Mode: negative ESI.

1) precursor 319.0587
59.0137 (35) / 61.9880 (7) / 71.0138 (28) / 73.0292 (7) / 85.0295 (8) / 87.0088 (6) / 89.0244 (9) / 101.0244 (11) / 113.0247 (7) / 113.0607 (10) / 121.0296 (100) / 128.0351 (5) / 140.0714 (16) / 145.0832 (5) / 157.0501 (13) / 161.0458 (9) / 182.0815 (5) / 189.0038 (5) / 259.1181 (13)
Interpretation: Fragments with one fitting formula: 161.0458 C6H9O5-, 140.0714 C7H10NO2-, 113.0607 C6H9O2-, 113.0247 C5H5O3-, 101.0244 C4H5O3-, 89.0244 C3H5O3-, 87.0088 C3H3O3-, 85.0295 C4H5O2-, 73.0292 C3H5O2-, 71.0138 C3H3O2-, 59.0137 C2H3O2-. Collision energy 27.5.

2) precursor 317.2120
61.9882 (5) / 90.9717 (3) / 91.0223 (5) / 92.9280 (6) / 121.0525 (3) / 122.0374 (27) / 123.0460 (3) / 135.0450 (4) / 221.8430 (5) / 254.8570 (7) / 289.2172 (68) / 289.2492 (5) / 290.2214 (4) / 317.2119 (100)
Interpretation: Losses from the precursor: CO to 289.2172. Formula candidates: C20H29O3- 0.68. Top candidate: [M-H]- of C20H30O3. Under C20H29O3-: fragments: 289.2172 C19H29O2-, 135.0450 C8H7O2-, 123.0460 C7H7O2-. Collision energy 27.5.

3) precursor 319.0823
57.0345 (8) C3H5O- / 59.0137 (8) C2H3O2- / 83.0139 (7) C4H3O2- / 97.0294 (13) C5H5O2- / 121.0295 (11) C7H5O2- loss of C9H10O5 / 124.0166 (20) C6H4O3-• / 125.0245 (49) C6H5O3- loss of C10H10O4 / 137.0244 (34) C7H5O3- loss of C9H10O4 / 138.0323 (29) C7H6O3-• / 139.0402 (19) C7H7O3- loss of C9H8O4 / 161.0240 (7) C9H5O3- loss of C7H10O4 / 164.0116 (15) / 165.0194 (13) C8H5O4- loss of C8H10O3 / 166.0272 (10) C8H6O4-• / 175.0399 (9) C10H7O3- loss of C6H8O4 / 179.0351 (13) C9H7O4- loss of C7H8O3 / 181.0508 (6) C9H9O4- loss of C7H6O3 / 191.0560 (16) / 203.0348 (6) C11H7O4- loss of C5H8O3 / 215.1287 (7) / 217.0505 (12) C12H9O4- loss of C4H6O3 / 218.0582 (12) C12H10O4-• / 235.0610 (7) C12H11O5- loss of C4H4O2 / 236.0686 (7) C12H12O5-• / 259.1184 (29) / 260.0687 (21) C14H12O5-• / 275.0922 (12) C15H15O5- loss of CO2 / 319.0819 (100) precursor
Interpretation: [M-H]- of C16H16O7; a weak lead is COc1cc(C2Oc3cc(O)cc(O)c3CC2O)cc(O)c1O or something close to it. Collision energy 27.5.
Chance of each structure for C16H16O7 [M-H]-: 4'-Methyl-epigallocatechin, COc1c(O)cc(C2Oc3cc(O)cc(O)c3CC2O)cc1O, p=0.14; COc1cc(C2Oc3cc(O)cc(O)c3CC2O)cc(O)c1O, p=0.11; COc1cc(CC(O)=Cc2c(O)cc(O)cc2O)cc(O)c1O, p=0.03; none of these, p=0.72

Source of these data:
Organism listed for the study: Stemona japonica
MS platform: Q Exactive
Study: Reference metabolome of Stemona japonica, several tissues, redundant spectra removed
